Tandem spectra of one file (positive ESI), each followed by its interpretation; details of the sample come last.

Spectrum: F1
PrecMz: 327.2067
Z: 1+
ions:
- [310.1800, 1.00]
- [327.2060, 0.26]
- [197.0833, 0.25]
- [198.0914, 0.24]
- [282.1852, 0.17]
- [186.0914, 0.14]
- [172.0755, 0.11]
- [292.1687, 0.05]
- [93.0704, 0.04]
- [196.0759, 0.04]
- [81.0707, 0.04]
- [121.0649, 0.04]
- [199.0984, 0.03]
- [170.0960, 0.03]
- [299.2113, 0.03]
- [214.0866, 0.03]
Likely formula C20H26N2O2 ([M+H]+, ion C20H27N2O2+). (p = 0.78). Retention 7.9 min.
Assigned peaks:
- m/z 93.0704 C7H9+
- m/z 172.0755 C11H10NO+ loss of C9H17NO
- m/z 186.0914 C12H12NO+ loss of C8H15NO
- m/z 197.0833 C13H11NO+•
- m/z 198.0914 C13H12NO+ loss of C7H15NO
- m/z 282.1852 C19H24NO+ loss of CH3NO
- m/z 310.1800 C20H24NO2+ loss of NH3
- m/z 327.2060 C20H27N2O2+ precursor

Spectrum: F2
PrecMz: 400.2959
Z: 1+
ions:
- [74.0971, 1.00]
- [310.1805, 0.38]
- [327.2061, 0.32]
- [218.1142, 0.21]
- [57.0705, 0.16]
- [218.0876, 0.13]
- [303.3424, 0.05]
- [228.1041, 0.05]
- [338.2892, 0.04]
Ion formula probably C24H38N3O2+. Another ion of the same compound would help confirm this. (p = 0.64). Retention 8.0 min.
Assigned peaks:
- m/z 57.0705 C4H9+
- m/z 74.0971 C4H12N+

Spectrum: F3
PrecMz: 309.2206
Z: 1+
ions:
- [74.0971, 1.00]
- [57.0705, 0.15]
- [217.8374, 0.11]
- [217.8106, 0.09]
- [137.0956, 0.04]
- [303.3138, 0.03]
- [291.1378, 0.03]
Low-mass fragments fit 74.0971 C4H12N+, 57.0705 C4H9+. Retention 8.0 min.

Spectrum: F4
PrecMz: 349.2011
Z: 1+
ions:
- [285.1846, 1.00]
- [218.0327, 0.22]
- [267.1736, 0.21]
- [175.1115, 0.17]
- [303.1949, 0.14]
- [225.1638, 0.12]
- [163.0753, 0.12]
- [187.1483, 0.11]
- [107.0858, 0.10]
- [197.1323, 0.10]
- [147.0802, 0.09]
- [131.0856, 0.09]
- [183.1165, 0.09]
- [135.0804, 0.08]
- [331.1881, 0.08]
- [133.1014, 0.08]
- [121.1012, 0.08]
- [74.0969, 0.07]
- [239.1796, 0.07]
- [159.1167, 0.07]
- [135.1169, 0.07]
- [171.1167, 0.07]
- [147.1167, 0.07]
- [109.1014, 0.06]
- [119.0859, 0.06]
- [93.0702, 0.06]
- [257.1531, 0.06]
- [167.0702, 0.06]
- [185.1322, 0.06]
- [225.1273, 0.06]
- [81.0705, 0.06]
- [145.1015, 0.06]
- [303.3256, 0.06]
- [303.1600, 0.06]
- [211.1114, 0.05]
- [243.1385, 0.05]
Likely formula C20H28O5 ([M+H]+, ion C20H29O5+). Retention 8.0 min.

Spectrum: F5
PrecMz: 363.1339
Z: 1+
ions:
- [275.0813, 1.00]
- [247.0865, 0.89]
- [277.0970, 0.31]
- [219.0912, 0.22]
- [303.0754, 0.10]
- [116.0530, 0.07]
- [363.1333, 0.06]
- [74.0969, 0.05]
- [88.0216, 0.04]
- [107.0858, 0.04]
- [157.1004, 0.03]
Ion formula probably C21H19N2O4+. (p = 0.54). Retention 8.0 min.
Assigned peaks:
- m/z 247.0865 C16H11N2O+ loss of C5H8O3
- m/z 275.0813 C17H11N2O2+ loss of C4H8O2
- m/z 277.0970 C17H13N2O2+ loss of C4H6O2
- m/z 363.1333 C21H19N2O4+ precursor

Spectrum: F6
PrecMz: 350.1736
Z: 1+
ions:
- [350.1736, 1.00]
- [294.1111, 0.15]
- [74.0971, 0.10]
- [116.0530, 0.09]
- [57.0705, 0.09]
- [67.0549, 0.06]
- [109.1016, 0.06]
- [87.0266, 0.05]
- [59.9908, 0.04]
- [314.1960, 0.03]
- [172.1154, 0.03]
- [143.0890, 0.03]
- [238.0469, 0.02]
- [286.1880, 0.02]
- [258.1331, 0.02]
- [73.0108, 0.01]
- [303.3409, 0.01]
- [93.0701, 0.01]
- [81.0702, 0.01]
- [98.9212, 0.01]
Neutral losses: C4H8 to 294.1111. Low-mass fragments fit 109.1016 C8H13+, 93.0701 C7H9+, 81.0702 C6H9+, 74.0971 C4H12N+. Retention 8.0 min.

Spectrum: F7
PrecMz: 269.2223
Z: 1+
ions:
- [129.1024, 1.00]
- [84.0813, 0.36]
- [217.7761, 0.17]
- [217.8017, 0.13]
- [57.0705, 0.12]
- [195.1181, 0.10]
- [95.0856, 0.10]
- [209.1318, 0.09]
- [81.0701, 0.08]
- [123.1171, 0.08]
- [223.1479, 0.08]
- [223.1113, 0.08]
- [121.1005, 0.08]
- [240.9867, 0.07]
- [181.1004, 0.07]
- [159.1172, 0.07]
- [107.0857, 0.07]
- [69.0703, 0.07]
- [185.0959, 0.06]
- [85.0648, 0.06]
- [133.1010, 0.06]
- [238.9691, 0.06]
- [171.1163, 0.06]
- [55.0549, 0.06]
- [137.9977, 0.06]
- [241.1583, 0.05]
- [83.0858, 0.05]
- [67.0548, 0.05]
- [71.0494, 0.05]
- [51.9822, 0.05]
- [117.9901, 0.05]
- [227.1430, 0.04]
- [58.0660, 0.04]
Likely formula C15H28N2O2 ([M+H]+, ion C15H29N2O2+). (p = 0.80). Retention 8.1 min.
Chance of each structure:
- Caprolactin A, CC(C)CCCCCC(=O)NC1CCCCNC1=O as [M+H]+ (0.09)
- Caprolactin B, CCC(C)CCCCC(=O)NC1CCCCNC1=O as [M+H]+ (0.06)
- Lys-C9:0, CCCCCCCCC(=O)NC(CCCCN)C(=O)O as [M+H-H2O]+ (in silico) (0.05)
- not listed (0.80)
Assigned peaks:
- m/z 55.0549 C4H7+
- m/z 57.0705 C4H9+
- m/z 58.0660 C3H8N+
- m/z 67.0548 C5H7+
- m/z 69.0703 C5H9+
- m/z 71.0494 C4H7O+ loss of C11H22N2O
- m/z 81.0701 C6H9+ loss of C9H20N2O2
- m/z 83.0858 C6H11+ loss of C9H18N2O2
- m/z 84.0813 C5H10N+ loss of C10H19NO2
- m/z 85.0648 C5H9O+ loss of C10H20N2O
- m/z 95.0856 C7H11+ loss of C8H18N2O2
- m/z 107.0857 C8H11+ loss of C7H18N2O2
- m/z 123.1171 C9H15+ loss of C6H14N2O2
- m/z 129.1024 C6H13N2O+ loss of C9H16O
- m/z 133.1010 C10H13+ loss of C5H16N2O2
- m/z 159.1172 C12H15+ loss of C3H14N2O2

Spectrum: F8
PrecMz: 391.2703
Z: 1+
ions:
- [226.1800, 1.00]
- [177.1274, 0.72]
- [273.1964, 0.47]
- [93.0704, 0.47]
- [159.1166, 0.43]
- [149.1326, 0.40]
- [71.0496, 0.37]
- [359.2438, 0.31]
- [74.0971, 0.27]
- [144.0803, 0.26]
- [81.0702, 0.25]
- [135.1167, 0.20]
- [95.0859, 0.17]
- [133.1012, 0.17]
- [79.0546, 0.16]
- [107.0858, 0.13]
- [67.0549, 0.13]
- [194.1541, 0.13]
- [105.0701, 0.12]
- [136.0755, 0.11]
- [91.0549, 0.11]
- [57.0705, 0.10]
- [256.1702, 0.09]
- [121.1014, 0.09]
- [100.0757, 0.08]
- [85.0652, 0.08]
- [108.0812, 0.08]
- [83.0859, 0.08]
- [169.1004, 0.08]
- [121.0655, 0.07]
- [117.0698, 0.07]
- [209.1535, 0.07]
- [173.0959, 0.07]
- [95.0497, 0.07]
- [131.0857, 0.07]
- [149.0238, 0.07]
Low-mass fragments fit 149.1326 C11H17+, 133.1012 C10H13+, 131.0857 C10H11+, 121.1014 C9H13+, 121.0655 C8H9O+, 117.0698 C9H9+, 108.0812 C7H10N+, 107.0858 C8H11+, 105.0701 C8H9+, 100.0757 C5H10NO+, 95.0859 C7H11+, 95.0497 C6H7O+, 93.0704 C7H9+, 91.0549 C7H7+, 85.0652 C5H9O+, 83.0859 C6H11+, 81.0702 C6H9+, 79.0546 C6H7+, 71.0496 C4H7O+, 67.0549 C5H7+, 57.0705 C4H9+. Candidate ion formulas, none certain: C21H35N4O3+ (72% of fragment height). Retention 8.1 min.

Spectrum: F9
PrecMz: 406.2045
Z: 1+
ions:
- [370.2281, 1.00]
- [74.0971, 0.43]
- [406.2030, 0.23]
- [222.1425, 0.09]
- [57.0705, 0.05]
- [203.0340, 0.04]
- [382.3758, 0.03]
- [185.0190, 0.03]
Neutral losses: HCl to 370.2281. Low-mass fragments fit 57.0705 C4H9+. Retention 8.2 min.

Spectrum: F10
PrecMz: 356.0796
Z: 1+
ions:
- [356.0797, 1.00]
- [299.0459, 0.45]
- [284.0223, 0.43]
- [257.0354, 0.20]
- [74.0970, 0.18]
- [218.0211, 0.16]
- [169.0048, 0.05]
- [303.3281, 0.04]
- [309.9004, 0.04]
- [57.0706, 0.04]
Candidate ion formulas, none certain: C15H18NO7S+ (82% of fragment height). If right, neutral C15H17NO7S, [M+H]+. Under C15H18NO7S+: main product ions: 284.0223 C11H10NO6S+, 74.0970 C4H12N+, 57.0706 C4H9+. Retention 8.3 min.

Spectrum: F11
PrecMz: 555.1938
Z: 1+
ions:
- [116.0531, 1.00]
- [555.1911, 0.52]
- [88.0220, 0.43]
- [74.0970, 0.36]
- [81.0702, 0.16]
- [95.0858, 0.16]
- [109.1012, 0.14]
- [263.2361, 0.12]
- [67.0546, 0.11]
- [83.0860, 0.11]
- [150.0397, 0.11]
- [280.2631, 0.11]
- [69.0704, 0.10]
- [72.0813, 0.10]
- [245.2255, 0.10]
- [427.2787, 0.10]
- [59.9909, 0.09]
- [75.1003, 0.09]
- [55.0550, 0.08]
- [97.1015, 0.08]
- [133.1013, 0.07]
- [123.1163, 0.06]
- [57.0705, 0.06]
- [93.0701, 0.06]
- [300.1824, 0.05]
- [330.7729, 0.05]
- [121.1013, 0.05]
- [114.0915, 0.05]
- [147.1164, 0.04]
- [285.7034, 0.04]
Low-mass fragments fit 133.1013 C10H13+, 109.1012 C8H13+, 97.1015 C7H13+, 95.0858 C7H11+, 93.0701 C7H9+, 83.0860 C6H11+, 81.0702 C6H9+, 74.0970 C4H12N+, 72.0813 C4H10N+, 69.0704 C5H9+, 67.0546 C5H7+, 57.0705 C4H9+. Retention 8.3 min.

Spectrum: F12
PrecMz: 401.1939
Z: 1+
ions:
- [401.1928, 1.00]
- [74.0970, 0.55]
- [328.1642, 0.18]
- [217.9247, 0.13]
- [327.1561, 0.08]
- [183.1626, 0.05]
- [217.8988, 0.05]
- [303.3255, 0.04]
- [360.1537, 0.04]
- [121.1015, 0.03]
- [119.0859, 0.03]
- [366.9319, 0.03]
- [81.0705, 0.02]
Ion formula probably C21H30NaO6+. Retention 8.3 min.

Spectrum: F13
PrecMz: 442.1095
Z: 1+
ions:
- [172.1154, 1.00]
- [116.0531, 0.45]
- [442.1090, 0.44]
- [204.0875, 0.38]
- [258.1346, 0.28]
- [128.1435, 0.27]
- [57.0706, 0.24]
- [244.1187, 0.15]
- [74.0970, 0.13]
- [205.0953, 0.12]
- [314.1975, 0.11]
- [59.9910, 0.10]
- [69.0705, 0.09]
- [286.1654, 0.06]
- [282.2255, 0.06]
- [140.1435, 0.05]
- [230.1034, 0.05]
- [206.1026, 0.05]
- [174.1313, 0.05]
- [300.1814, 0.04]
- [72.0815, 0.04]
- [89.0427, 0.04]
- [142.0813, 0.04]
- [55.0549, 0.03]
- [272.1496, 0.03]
Low-mass fragments fit 128.1435 C8H18N+, 74.0970 C4H12N+, 69.0705 C5H9+. Retention 8.4 min.

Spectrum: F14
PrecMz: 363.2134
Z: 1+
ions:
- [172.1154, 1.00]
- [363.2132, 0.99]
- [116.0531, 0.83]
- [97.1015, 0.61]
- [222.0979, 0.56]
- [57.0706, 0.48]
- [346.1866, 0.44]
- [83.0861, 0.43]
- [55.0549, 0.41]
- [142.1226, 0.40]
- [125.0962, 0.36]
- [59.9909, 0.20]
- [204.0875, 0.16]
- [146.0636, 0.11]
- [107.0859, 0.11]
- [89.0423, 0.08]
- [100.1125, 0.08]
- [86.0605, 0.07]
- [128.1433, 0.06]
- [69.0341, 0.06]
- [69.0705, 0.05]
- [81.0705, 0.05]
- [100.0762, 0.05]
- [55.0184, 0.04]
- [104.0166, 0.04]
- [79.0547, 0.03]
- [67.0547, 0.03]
Neutral losses: NH3 to 346.1866. Candidate ion formulas, none certain: C17H35N2O2S2+ (69% of fragment height). If right, neutral C17H34N2O2S2, [M+H]+. Under C17H35N2O2S2+: main product ions: 222.0979 C9H20NOS2+, 204.0875 C9H18NS2+, 172.1154 C9H18NS+, 146.0636 C6H12NOS+, 142.1226 C8H16NO+, 128.1433 C8H18N+, 125.0962 C8H13O+, 116.0531 C5H10NS+, 107.0859 C8H11+, 100.1125 C6H14N+, 100.0762 C5H10NO+, 97.1015 C7H13+, 89.0423 C4H9S+, 86.0605 C4H8NO+, 83.0861 C6H11+, 81.0705 C6H9+, 69.0705 C5H9+, 69.0341 C4H5O+, 59.9909 CH2NS+, 57.0706 C4H9+, 55.0549 C4H7+. Retention 8.5 min.

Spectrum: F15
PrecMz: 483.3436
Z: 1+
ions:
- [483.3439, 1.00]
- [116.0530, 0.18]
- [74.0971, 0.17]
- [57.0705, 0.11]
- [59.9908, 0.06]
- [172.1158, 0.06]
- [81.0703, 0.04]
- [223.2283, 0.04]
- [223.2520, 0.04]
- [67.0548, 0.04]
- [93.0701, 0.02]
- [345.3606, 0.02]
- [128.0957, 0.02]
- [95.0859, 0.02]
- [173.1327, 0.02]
Low-mass fragments fit 173.1327 C13H17+, 95.0859 C7H11+, 93.0701 C7H9+, 81.0703 C6H9+, 74.0971 C4H12N+, 67.0548 C5H7+, 57.0705 C4H9+. Candidate ion formulas, none certain: C27H51N2OS2+ (79% of fragment height). Retention 8.6 min.

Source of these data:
Source given for the study: environmental samples
Instrument: Q Exactive
Study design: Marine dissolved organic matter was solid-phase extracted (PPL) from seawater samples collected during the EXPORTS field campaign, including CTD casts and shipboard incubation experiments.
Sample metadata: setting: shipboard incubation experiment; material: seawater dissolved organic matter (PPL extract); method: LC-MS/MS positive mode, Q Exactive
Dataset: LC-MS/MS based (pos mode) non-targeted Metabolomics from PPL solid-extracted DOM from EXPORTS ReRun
